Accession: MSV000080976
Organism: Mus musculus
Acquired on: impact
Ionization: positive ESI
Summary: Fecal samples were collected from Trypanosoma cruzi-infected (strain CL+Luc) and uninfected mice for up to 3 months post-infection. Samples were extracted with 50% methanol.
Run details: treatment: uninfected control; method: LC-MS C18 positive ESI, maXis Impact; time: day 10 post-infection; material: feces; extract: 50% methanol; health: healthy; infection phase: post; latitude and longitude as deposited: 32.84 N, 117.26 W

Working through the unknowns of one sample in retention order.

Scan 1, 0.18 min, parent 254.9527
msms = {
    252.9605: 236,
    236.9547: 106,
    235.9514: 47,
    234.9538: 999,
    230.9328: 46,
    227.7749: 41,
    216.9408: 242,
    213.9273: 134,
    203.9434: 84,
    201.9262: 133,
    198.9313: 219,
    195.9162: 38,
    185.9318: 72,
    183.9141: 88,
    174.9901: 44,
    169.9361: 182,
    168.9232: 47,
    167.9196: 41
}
Reads as inorganic or metal-containing ion. Estimated probability 0.80.

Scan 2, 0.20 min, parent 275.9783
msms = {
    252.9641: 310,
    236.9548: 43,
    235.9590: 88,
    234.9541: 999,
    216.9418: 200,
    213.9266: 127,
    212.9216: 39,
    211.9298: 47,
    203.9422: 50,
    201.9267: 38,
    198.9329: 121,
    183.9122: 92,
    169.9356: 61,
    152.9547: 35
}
Reads as inorganic or metal-containing ion. Estimated probability 0.80.

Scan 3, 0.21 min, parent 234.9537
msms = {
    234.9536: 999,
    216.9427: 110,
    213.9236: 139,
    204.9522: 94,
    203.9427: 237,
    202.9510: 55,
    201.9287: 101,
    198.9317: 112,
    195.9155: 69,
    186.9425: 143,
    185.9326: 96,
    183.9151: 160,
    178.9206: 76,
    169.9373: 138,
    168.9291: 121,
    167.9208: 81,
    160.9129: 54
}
Reads as inorganic or metal-containing ion. This scan alone may not settle the call. Estimated probability 0.78.

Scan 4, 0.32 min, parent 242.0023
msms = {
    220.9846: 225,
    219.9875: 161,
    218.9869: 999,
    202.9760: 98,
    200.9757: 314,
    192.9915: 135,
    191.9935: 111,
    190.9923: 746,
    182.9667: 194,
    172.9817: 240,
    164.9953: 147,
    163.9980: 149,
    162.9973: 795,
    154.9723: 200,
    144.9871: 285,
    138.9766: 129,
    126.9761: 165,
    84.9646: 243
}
Reads as inorganic or metal-containing ion. Estimated probability 0.80.

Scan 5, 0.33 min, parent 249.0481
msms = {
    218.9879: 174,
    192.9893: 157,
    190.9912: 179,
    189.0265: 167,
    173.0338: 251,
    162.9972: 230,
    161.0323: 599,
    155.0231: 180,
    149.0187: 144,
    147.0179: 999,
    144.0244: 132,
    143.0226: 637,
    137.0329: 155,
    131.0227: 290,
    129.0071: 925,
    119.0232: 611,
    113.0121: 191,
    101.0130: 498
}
Likely calcium adduct ion: CaC11H14N2Cl+. Estimated probability 0.58.

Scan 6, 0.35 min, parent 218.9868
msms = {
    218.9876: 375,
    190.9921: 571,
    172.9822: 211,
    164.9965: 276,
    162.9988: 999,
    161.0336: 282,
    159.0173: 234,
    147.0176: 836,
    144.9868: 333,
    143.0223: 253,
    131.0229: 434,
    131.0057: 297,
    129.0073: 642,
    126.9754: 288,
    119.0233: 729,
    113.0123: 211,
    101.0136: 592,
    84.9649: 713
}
Mass differences fit CO to 190.9921, CH2O2 to 172.9822, C2H2O3 to 144.9868. No formula scored well. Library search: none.

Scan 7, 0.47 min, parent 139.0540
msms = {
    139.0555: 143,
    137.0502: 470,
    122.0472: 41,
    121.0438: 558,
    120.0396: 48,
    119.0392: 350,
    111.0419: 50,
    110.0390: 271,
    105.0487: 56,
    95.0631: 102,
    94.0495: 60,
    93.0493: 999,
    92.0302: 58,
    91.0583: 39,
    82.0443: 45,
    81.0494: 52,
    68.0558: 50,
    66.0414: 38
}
Mass differences fit H2O to 121.0438, CO2 to 95.0631, CH2O2 to 93.0493. No formula scored well. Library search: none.

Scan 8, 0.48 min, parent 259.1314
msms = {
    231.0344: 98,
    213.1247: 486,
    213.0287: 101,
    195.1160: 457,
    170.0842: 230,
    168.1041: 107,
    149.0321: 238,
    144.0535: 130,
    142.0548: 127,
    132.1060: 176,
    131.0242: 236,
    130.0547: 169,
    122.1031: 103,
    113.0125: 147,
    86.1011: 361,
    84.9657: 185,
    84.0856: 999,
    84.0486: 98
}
Best ion formula, uncertain: C14H20NaO3+. This spectrum alone may not be enough to confirm it. Some main peaks are unassigned, so the spectrum may be mixed.
